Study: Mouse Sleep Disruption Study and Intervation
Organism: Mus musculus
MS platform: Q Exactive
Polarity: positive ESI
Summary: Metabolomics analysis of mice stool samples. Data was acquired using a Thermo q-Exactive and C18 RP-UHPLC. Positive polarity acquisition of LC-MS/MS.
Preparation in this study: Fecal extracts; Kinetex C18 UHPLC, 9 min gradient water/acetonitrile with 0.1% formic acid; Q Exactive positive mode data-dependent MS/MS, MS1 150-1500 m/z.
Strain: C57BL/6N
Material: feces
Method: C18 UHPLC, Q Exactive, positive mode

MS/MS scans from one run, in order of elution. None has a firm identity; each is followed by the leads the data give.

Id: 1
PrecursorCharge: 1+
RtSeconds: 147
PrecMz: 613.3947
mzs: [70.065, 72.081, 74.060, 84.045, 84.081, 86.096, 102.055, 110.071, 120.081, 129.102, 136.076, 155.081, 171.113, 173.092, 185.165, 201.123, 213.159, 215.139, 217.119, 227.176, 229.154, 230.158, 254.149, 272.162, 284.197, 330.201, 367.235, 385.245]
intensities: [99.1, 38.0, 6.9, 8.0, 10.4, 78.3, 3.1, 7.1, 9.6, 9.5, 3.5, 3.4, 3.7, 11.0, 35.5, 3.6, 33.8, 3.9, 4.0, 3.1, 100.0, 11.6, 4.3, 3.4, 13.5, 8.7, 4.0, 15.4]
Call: Low-mass fragments fit 173.092 C7H13N2O3+, 129.102 C6H13N2O+, 120.081 C8H10N+, 110.071 C5H8N3+, 86.096 C5H12N+, 84.081 C5H10N+, 84.045 C4H6NO+, 74.060 C3H8NO+, 72.081 C4H10N+, 70.065 C4H8N+. Possible markers: 86.096 (leucine or isoleucine immonium), 70.065 (proline immonium).

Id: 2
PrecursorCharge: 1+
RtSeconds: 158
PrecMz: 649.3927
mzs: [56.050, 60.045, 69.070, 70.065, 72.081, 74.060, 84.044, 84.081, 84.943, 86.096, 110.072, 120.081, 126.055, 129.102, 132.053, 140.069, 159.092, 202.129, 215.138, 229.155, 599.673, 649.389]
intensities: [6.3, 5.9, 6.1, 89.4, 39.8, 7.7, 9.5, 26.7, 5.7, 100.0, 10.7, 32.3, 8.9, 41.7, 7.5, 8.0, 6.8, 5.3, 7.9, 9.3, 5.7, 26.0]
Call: Low-mass fragments fit 159.092 C10H11N2+, 126.055 C6H8NO2+, 120.081 C8H10N+, 86.096 C5H12N+, 84.081 C5H10N+, 84.044 C4H6NO+, 74.060 C3H8NO+, 72.081 C4H10N+, 70.065 C4H8N+, 69.070 C5H9+, 60.045 C2H6NO+, 56.050 C3H6N+. Possible markers: 120.081 (phenylalanine immonium), 86.096 (leucine or isoleucine immonium), 84.081 (lysine or pipecolate immonium).

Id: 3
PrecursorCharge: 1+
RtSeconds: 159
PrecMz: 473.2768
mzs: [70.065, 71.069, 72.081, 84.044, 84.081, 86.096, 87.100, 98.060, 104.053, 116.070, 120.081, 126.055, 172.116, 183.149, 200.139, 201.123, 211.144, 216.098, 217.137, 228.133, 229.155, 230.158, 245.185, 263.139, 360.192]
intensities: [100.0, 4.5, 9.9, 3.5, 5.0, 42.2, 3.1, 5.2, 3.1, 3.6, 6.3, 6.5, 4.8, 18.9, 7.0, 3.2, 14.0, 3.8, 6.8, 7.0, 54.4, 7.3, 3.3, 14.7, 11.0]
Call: C25H37N4O5+; most likely C25H36N4O5 as [M+H]+. No structure assigned. Likely class: Polypeptides. A better scan would help confirm this. Estimated probability 0.84.
Peaks:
360.192 = C19H26N3O4+
263.139 = C14H19N2O3+
229.155 = C11H21N2O3+
228.133 = C10H18N3O3+
211.144 = C11H19N2O2+
200.139 = C9H18N3O2+
183.149 = C10H19N2O+
126.055 = C6H8NO2+
120.081 = C8H10N+
98.060 = C5H8NO+
86.096 = C5H12N+
84.081 = C5H10N+
72.081 = C4H10N+
70.065 = C4H8N+
Candidates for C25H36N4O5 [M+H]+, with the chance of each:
CCC(C)C(NC(=O)C1CCCN1C(=O)C(Cc1ccccc1)NC(=O)C1CCCN1)C(=O)O (in silico) 0.13
CC(C)CC(NC(=O)C1CCCN1C(=O)C(Cc1ccccc1)NC(=O)C1CCCN1)C(=O)O (in silico) 0.04
none of these 0.83

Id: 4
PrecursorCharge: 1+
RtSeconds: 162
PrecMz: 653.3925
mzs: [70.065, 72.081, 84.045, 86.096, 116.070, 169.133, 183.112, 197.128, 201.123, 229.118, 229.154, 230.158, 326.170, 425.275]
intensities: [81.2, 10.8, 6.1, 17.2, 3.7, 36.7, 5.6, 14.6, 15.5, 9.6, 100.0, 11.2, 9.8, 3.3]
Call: Low-mass fragments fit 86.096 C5H12N+, 84.045 C4H6NO+, 72.081 C4H10N+, 70.065 C4H8N+. Possible markers: 86.096 (leucine or isoleucine immonium), 70.065 (proline immonium).

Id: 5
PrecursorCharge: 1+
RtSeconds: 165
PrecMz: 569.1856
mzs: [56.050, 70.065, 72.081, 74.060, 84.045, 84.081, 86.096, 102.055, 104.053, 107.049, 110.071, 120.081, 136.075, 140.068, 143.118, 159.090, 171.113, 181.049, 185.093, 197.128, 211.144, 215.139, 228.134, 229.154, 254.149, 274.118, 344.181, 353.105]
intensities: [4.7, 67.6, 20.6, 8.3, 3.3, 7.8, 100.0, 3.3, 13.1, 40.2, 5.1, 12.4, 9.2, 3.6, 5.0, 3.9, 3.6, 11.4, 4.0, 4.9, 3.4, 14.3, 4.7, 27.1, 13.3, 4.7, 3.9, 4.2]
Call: Low-mass fragments fit 120.081 C8H10N+, 110.071 C5H8N3+, 86.096 C5H12N+, 84.081 C5H10N+, 74.060 C3H8NO+, 72.081 C4H10N+, 70.065 C4H8N+. Possible markers: 86.096 (leucine or isoleucine immonium), 70.065 (proline immonium).

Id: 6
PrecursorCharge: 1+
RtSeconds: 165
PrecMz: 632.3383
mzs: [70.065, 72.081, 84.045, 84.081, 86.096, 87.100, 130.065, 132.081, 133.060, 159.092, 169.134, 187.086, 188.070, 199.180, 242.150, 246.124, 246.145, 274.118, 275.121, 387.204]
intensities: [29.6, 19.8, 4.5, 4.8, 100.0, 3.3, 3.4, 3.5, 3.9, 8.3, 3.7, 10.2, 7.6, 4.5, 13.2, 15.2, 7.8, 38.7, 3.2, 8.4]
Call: Low-mass fragments fit 159.092 C10H11N2+, 86.096 C5H12N+, 72.081 C4H10N+, 70.065 C4H8N+. Possible markers: 86.096 (leucine or isoleucine immonium), 70.065 (proline immonium).

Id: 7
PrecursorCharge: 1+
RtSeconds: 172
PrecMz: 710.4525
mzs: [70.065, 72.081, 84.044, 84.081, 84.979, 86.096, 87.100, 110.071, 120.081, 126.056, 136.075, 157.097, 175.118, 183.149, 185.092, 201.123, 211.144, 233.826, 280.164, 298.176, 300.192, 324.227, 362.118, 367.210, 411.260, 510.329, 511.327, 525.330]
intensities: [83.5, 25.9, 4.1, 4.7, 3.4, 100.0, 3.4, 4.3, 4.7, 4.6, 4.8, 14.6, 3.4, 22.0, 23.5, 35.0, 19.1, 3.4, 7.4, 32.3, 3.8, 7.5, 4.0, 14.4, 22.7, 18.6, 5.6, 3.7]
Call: Low-mass fragments fit 86.096 C5H12N+, 72.081 C4H10N+, 70.065 C4H8N+. Possible markers: 86.096 (leucine or isoleucine immonium), 70.065 (proline immonium).

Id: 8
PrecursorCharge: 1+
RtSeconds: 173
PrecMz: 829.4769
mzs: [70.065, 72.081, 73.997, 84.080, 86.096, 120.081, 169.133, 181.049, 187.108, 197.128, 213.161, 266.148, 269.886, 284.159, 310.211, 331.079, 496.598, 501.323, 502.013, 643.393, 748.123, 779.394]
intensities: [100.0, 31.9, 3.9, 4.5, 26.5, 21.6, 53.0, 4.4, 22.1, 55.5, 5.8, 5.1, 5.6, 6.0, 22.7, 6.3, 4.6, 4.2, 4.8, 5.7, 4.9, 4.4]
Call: Tentative composition C41H65N8O10+. Estimated probability 0.82.
Peaks:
331.079 = C13H11N6O5+
284.159 = C13H22N3O4+
213.161 = C11H21N2O2+
197.128 = C10H17N2O2+
187.108 = C8H15N2O3+
181.049 = C9H9O4+
169.133 = C9H17N2O+
120.081 = C8H10N+
86.096 = C5H12N+
84.080 = C5H10N+
72.081 = C4H10N+
70.065 = C4H8N+

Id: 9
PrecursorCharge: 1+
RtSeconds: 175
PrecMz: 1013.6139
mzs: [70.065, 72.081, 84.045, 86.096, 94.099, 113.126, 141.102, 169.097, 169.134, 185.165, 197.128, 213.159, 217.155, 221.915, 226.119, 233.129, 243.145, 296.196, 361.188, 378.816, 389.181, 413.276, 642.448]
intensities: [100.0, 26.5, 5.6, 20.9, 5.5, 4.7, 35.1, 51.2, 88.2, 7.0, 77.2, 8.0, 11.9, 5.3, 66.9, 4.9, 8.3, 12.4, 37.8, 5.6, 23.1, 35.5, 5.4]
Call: Low-mass fragments fit 169.134 C9H17N2O+, 86.096 C5H12N+, 84.045 C4H6NO+, 72.081 C4H10N+, 70.065 C4H8N+. Possible markers: 86.096 (leucine or isoleucine immonium), 70.065 (proline immonium).

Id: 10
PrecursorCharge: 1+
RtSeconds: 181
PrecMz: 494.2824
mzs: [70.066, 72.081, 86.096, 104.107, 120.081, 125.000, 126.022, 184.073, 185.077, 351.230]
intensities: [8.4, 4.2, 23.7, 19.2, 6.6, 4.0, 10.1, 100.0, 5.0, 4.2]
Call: Low-mass fragments fit 120.081 C8H10N+, 104.107 C5H14NO+, 86.096 C5H12N+, 70.066 C4H8N+. Possible markers: 104.107 (choline).

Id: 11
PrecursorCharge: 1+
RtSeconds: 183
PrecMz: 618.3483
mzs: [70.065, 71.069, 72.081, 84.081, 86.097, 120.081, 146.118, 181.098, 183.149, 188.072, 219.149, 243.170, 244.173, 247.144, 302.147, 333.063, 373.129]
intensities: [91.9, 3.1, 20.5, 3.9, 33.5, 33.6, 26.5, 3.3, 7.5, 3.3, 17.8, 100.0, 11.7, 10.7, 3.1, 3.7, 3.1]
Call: C31H48N5O8+; most likely C31H47N5O8 as [M+H]+. No structure assigned. Likely class: Polypeptides. A better scan would help confirm this. Estimated probability 0.87.
Peaks:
247.144 = C14H19N2O2+
243.170 = C12H23N2O3+
219.149 = C13H19N2O+
183.149 = C10H19N2O+
146.118 = C7H16NO2+
120.081 = C8H10N+
86.097 = C5H12N+
72.081 = C4H10N+
70.065 = C4H8N+
Candidates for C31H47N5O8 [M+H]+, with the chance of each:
CCC(C)C(NC(=O)C(N)CCC(=O)O)C(=O)NC(CC(C)C)C(=O)N1CCCC1C(=O)NC(Cc1ccccc1)C(=O)O (in silico) 0.06
CCC(C)C(NC(=O)C(N)CCC(=O)O)C(=O)NC(C(=O)N1CCCC1C(=O)NC(Cc1ccccc1)C(=O)O)C(C)CC (in silico) 0.05
none of these 0.89

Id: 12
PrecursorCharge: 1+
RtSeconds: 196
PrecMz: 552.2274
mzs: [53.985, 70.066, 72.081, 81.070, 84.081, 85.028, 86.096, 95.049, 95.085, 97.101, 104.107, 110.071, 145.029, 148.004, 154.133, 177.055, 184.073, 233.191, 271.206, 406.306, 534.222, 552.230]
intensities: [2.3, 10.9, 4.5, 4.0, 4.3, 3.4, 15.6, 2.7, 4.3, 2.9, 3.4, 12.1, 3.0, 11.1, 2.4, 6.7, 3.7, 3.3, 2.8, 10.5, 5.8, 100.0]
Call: Low-mass fragments fit 154.133 C8H16N3+, 104.107 C5H14NO+, 97.101 C7H13+, 95.085 C7H11+, 95.049 C6H7O+, 86.096 C5H12N+, 85.028 C4H5O2+, 84.081 C5H10N+, 81.070 C6H9+, 72.081 C4H10N+, 70.066 C4H8N+. Possible markers: 104.107 (choline), 84.081 (lysine or pipecolate immonium), 70.066 (proline immonium).

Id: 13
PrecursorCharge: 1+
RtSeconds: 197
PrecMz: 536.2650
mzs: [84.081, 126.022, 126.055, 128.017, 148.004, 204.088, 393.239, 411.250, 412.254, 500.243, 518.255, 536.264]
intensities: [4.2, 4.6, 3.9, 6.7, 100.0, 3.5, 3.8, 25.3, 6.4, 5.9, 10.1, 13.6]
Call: Tentatively CC(CCC(=O)NCCS(=O)(=O)O)C1CCC2C3C(O)CC4CC(O)CCC4(C)C3CC(=O)C12C or a related isomer (C26H43NO7S, [M+Na]+). Likely class: Steroids and steroid derivatives. Estimated probability 0.61.
Peaks:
536.264 = C26H43NNaO7S+ precursor
518.255 = C26H41NNaO6S+ (H2O lost)
411.250 = C24H36NaO4+
126.022 = C2H8NO3S+
84.081 = C5H10N+

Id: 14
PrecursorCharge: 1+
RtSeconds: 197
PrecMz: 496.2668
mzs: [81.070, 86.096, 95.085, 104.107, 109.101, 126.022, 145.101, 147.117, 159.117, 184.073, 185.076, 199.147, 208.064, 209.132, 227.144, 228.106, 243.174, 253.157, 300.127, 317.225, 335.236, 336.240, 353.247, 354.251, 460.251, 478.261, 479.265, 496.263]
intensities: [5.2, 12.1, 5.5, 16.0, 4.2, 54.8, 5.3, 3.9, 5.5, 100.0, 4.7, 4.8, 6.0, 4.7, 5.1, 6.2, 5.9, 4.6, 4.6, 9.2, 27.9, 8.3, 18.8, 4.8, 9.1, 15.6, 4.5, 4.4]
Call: Low-mass fragments fit 159.117 C12H15+, 145.101 C11H13+, 104.107 C5H14NO+, 95.085 C7H11+, 86.096 C5H12N+, 81.070 C6H9+. Possible markers: 104.107 (choline).

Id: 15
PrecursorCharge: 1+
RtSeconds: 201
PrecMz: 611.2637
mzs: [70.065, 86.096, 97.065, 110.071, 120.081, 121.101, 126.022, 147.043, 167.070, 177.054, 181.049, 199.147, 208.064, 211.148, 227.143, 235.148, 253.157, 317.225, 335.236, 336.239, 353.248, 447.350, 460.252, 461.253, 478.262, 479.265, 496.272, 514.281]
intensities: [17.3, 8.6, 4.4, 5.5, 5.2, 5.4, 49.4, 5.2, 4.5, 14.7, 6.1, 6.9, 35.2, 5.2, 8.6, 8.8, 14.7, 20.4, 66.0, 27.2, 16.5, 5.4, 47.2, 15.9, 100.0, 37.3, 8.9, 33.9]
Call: C26H47N2O10S2+; most likely C26H43NO10S2 as [M+NH4]+. No structure assigned. Estimated probability 0.81.
Peaks:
514.281 = C26H44NO7S+ (H3NO3S lost)
478.262 = C22H40NO10+
460.252 = C22H38NO9+
227.143 = C16H19O+
211.148 = C16H19+
208.064 = C7H14NO4S+
199.147 = C15H19+
181.049 = C9H9O4+
177.054 = C10H9O3+
167.070 = C9H11O3+
147.043 = C9H7O2+
126.022 = C2H8NO3S+
121.101 = C9H13+
120.081 = C8H10N+
97.065 = C6H9O+
86.096 = C5H12N+
70.065 = C4H8N+

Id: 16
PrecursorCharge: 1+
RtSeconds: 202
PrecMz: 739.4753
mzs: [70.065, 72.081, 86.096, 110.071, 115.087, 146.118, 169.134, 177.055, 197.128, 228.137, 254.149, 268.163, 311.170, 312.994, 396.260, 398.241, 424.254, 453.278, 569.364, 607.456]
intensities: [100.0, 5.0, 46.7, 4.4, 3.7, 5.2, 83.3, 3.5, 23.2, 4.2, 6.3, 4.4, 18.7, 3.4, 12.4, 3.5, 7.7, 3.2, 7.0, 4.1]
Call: Low-mass fragments fit 169.134 C9H17N2O+, 146.118 C7H16NO2+, 86.096 C5H12N+, 70.065 C4H8N+. Possible markers: 86.096 (leucine or isoleucine immonium), 70.065 (proline immonium).

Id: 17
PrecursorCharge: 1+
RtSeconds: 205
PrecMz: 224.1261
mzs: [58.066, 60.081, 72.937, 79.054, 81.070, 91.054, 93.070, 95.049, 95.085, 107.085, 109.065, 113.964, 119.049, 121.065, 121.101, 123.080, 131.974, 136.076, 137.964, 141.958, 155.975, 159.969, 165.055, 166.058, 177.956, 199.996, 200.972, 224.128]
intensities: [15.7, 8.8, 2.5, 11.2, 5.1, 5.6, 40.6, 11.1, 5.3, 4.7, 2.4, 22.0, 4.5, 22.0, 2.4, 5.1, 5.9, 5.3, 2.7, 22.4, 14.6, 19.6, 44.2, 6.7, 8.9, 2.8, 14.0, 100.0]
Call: Low-mass fragments fit 121.101 C9H13+, 107.085 C8H11+, 95.085 C7H11+, 81.070 C6H9+, 79.054 C6H7+, 60.081 C3H10N+, 58.066 C3H8N+.

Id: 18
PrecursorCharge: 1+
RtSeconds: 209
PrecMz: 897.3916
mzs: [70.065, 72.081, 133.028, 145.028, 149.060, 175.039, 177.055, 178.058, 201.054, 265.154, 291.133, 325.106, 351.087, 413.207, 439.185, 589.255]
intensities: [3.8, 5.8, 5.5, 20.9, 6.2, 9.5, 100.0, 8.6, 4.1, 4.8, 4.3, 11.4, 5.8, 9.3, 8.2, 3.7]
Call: Tentative composition C40H65O22+. This ion alone may not settle the call. Estimated probability 0.62.
Peaks:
351.087 = C20H15O6+
325.106 = C19H17O5+
201.054 = C12H9O3+
177.055 = C10H9O3+
175.039 = C10H7O3+
149.060 = C9H9O2+
145.028 = C9H5O2+
133.028 = C8H5O2+

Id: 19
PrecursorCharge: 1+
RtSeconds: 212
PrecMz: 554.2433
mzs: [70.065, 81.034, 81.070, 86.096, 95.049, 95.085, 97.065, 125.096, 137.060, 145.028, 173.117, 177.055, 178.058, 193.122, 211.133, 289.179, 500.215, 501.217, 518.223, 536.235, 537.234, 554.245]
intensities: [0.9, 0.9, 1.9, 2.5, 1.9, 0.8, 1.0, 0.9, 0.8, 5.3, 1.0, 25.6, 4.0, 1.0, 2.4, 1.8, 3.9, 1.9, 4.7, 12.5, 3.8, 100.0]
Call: Neutral losses: H2O to 536.235, 2 H2O to 518.223. Low-mass fragments fit 86.096 C5H12N+, 81.070 C6H9+.
